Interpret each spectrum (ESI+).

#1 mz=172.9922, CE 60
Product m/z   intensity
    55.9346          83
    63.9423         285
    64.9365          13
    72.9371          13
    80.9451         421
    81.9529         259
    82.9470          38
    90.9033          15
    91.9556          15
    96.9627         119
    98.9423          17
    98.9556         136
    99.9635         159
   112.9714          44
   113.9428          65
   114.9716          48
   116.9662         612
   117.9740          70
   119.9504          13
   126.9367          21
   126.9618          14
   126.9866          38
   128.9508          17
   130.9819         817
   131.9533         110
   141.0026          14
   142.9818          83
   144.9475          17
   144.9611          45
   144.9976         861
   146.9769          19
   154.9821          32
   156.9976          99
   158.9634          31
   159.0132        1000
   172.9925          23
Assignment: Reads as inorganic or metal-containing ion. The spectrum may be mixed. RT = 811 s

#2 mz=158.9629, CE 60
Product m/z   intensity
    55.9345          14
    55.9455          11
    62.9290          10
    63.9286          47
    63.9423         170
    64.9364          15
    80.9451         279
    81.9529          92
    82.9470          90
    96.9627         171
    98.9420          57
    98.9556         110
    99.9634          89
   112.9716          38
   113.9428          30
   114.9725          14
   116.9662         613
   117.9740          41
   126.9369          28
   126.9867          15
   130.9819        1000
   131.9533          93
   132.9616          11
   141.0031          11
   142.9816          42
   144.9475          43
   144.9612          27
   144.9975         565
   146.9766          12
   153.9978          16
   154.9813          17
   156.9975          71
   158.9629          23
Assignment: Reads as inorganic or metal-containing ion. The spectrum may be mixed. RT = 814 s

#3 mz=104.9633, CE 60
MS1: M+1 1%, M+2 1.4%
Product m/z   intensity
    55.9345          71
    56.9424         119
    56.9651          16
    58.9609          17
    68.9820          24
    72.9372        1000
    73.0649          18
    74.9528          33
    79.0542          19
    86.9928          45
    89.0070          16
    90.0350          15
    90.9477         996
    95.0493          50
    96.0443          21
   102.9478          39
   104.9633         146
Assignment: Reads as inorganic or metal-containing ion. RT = 817 s

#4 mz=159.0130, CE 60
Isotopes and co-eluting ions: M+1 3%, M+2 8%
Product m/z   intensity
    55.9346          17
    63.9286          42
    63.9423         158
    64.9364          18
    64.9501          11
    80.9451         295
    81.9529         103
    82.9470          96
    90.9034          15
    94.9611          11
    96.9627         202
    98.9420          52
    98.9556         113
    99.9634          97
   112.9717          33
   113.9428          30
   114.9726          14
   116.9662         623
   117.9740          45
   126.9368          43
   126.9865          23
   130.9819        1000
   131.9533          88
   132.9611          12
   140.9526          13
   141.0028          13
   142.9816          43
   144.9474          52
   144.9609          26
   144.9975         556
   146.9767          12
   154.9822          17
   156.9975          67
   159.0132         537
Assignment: Reads as inorganic or metal-containing ion. RT = 817 s

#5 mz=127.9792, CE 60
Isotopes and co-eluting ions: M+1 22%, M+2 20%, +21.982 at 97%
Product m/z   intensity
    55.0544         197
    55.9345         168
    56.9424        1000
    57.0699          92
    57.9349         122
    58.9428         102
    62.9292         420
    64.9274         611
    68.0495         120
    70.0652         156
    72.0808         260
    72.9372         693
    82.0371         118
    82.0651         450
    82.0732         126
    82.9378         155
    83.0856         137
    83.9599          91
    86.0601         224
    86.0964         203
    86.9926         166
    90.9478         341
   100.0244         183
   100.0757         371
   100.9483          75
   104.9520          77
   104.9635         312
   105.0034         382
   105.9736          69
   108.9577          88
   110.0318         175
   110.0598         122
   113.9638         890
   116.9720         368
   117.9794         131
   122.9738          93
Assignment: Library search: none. Formula: undetermined. RT = 821 s

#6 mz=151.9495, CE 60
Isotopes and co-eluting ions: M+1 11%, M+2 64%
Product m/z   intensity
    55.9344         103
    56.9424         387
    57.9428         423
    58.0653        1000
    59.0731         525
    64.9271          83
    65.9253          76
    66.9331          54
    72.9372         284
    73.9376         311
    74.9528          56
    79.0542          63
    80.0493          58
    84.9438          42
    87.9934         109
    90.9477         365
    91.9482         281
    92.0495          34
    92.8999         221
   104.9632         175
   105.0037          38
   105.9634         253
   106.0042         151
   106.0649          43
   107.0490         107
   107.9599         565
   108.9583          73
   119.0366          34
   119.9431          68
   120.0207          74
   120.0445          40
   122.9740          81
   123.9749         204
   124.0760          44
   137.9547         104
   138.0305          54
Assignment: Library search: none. Formula: undetermined. Neutral losses: CO2 to 107.9599. RT = 821 s

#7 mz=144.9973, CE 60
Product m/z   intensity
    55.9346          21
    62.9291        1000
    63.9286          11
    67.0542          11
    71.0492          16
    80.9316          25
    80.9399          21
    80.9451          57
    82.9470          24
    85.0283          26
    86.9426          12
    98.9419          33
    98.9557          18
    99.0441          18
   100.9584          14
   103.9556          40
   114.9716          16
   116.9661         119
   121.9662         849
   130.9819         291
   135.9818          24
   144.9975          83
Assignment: Reads as inorganic or metal-containing ion. The spectrum may be mixed. RT = 823 s

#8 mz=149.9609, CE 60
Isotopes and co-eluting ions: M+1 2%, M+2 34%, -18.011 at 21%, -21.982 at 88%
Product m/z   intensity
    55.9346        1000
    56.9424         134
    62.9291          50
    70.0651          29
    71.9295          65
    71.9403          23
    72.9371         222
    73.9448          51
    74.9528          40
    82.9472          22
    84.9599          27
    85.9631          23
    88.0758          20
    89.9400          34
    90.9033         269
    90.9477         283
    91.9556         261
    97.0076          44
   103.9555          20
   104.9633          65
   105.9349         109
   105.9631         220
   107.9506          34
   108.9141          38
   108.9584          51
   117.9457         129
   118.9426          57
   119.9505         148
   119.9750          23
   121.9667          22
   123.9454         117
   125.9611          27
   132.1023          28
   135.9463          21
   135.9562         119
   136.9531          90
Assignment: Reads as inorganic or metal-containing ion. RT = 825 s

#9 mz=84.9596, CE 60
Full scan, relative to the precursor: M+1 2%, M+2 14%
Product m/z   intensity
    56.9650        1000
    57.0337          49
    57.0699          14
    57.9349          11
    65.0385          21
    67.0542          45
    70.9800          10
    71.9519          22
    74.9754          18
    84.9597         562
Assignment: Reads as inorganic or metal-containing ion. RT = 825 s

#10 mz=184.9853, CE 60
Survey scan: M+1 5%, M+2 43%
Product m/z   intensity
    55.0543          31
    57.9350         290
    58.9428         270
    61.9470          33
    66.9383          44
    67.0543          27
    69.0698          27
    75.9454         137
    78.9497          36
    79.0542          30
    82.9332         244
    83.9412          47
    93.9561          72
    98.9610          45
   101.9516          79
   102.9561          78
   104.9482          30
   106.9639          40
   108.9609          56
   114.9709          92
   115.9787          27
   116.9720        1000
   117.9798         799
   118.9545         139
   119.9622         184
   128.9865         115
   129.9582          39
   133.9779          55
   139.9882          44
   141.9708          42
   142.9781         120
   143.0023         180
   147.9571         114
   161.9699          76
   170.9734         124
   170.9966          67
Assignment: Reads as inorganic or metal-containing ion. RT = 827 s

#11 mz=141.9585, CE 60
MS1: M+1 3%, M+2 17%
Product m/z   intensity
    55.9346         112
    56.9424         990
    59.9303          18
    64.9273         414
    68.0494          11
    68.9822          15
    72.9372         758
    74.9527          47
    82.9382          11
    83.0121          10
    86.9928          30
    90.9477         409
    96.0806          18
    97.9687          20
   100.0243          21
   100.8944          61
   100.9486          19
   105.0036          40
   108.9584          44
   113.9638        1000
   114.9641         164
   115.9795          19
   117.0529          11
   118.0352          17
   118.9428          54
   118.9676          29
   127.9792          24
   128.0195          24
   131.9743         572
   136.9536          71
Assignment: Reads as inorganic or metal-containing ion. RT = 827 s

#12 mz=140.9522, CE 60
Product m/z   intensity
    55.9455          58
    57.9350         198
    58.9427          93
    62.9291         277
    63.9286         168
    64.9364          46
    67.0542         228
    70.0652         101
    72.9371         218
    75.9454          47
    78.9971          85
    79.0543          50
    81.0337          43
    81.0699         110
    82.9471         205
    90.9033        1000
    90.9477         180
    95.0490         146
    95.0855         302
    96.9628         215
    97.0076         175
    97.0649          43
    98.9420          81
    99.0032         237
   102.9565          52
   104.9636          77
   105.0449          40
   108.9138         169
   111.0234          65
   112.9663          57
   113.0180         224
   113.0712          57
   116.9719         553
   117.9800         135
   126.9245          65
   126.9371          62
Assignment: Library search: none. Formula: undetermined. Neutral losses: CO2 to 96.9628. RT = 827 s

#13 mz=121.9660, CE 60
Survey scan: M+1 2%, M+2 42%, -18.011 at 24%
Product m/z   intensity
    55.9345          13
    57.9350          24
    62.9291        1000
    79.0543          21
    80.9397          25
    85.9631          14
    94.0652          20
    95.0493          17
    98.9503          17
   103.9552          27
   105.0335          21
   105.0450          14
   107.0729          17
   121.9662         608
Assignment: Reads as inorganic or metal-containing ion. RT = 828 s

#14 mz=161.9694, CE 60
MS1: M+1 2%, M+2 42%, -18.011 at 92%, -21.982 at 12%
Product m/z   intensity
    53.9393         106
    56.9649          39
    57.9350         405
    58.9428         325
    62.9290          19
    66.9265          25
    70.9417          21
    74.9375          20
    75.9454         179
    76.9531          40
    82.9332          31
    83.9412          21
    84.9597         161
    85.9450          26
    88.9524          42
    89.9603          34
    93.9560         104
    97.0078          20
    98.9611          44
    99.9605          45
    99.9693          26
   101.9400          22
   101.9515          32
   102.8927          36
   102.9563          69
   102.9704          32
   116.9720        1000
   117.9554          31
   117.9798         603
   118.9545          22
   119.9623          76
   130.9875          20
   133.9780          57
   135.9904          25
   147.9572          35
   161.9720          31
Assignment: Reads as inorganic or metal-containing ion. RT = 829 s

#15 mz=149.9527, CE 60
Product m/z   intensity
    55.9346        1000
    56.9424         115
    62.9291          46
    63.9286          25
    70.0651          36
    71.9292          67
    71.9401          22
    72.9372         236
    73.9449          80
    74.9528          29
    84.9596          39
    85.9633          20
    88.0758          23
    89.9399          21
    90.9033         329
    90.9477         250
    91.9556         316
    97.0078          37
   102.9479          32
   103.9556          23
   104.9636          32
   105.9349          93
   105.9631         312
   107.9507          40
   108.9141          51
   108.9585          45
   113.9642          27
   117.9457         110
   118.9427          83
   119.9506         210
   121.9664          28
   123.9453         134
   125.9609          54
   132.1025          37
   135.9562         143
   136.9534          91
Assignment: Reads as inorganic or metal-containing ion. The spectrum may be mixed. RT = 831 s

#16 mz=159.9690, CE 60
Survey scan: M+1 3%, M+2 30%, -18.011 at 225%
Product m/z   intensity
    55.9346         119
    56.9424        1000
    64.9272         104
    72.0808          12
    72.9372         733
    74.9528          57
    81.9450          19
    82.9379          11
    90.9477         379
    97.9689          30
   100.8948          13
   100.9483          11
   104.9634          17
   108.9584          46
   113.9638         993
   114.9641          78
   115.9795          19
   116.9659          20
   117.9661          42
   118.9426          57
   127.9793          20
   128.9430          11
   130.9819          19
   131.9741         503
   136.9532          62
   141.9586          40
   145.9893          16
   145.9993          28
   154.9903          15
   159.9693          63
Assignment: Reads as inorganic or metal-containing ion. RT = 831 s

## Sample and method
MS platform: Thermo Q Exactive Orbitrap
Study design: Fruits of Cormus domestica were analysed by metabolomics at three ripening stages after harvest to describe chemical composition and nutraceutical properties. Fruits from three trees were stored about 2 weeks per stage and sampled at T1, T2 and T3.
Method: positive mode, data-dependent top5 MS2
Material: cytokinin standard mix
Run type: standard
This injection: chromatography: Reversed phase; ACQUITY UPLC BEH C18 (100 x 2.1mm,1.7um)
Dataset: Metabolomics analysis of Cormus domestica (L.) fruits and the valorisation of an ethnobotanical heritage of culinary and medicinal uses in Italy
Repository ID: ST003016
